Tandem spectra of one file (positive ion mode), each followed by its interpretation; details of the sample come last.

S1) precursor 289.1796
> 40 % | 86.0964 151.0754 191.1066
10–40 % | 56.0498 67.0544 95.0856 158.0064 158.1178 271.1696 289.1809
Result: Mass differences fit H2O to 271.1696. Small ions: 95.0856 C7H11+, 86.0964 C5H12N+, 67.0544 C5H7+, 56.0498 C3H6N+. Commonly read as 86.0964 (leucine or isoleucine immonium), though other structures fit. Retention time: 2.6 min.

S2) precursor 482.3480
> 40 % | 126.0219 128.0177 464.2779
10–40 % | 81.0699 [C6H9+] 93.0699 [C7H9+] 95.0855 [C7H11+] 105.0699 [C8H9+] 107.0855 [C8H11+] 119.0855 [C9H11+] 339.2628
Result: Likely formula C27H44O6 ([M+NH4]+, ion C27H48NO6+). Likely class: Steroids and steroid derivatives. Estimated probability 0.72. Retention time: 2.8 min.

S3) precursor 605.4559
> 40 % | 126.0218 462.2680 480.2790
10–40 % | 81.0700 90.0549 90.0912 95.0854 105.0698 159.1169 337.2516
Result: Ion formula probably C40H61O4+. This scan alone may not settle the call. Some main peaks are unassigned, so the spectrum may be mixed. Retention time: 3.0 min.

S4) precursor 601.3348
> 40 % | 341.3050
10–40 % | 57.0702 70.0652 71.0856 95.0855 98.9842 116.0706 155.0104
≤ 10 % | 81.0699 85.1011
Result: Small ions: 116.0706 C5H10NO2+, 95.0855 C7H11+, 85.1011 C6H13+, 81.0699 C6H9+, 71.0856 C5H11+, 70.0652 C4H8N+, 57.0702 C4H9+. Commonly read as 70.0652 (proline immonium), though other structures fit. Retention time: 3.3 min.

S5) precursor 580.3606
> 40 % | 86.0964 [C5H12N+] 88.0393 [C3H6NO2+] 98.9842 [H4O4P+] 104.1070 [C5H14NO+] 184.0734 [C5H15NO4P+] 395.3521 [C25H47O3+]
10–40 % | 55.0546 [C4H7+] 69.0700 [C5H9+] 106.0499 [C3H8NO3+] 155.0108 [C3H8O5P+]
Result: A weak lead: LPS 22:1, C28H54NO9P, [M+H]+. Estimated probability 0.53. Retention time: 3.7 min.

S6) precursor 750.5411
> 40 % | 184.0734 [C5H15NO4P+]
10–40 % | 57.0702 [C4H9+] 67.0544 [C5H7+] 81.0699 [C6H9+] 86.0964 [C5H12N+] 91.0543 [C7H7+] 124.9998 [C2H6O4P+] 185.0768 361.2741 [C23H37O3+] 387.2892 [C25H39O3+]
Result: Ion formula probably C43H77NO7P+. Likely class: Glycerophospholipids. This scan alone may not settle the call. Estimated probability 0.88. Retention time: 3.8 min.

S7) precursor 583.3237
> 40 % | 98.9842 [H4O4P+] 155.0104 [C3H8O5P+] 341.3049 [C21H41O3+]
10–40 % | 55.0546 [C4H7+] 57.0702 [C4H9+] 67.0544 [C5H7+] 71.0856 [C5H11+] 81.0699 [C6H9+] 85.1012 [C6H13+] 95.0856 [C7H11+]
Result: Probably LPI 18:0, C27H53O12P, as [M+H-H2O]+. Estimated probability 0.85. Retention time: 3.8 min.

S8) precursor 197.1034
> 40 % | 70.0653 [C4H8N+] 72.0808 [C4H10N+] 84.0444 [C4H6NO+] 84.0806 [C5H10N+] 86.0964 [C5H12N+] 110.0712 [C5H8N3+ (C3H5NO2 lost)] 113.0823 [C4H9N4+ (C4H4O2 lost)] 137.0823 [C6H9N4+ (C2H4O2 lost)] 179.0942 197.1056 [C8H13N4O2+ precursor]
Result: Ion formula probably C8H13N4O2+. This scan alone may not settle the call. Estimated probability 0.75. Retention time: 3.8 min.

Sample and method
Organism: Mus musculus
Instrument: Q Exactive
This injection: method: C8 reverse phase, positive mode, Q Exactive ddMS2; health: Chagas disease; time: 12 days post infection; material: small intestine tissue; setting: duodenum; treatment: Trypanosoma cruzi infection; distance from anus: 50 cm
Project: Mice GIMap Small-Intestine Positive
Accession: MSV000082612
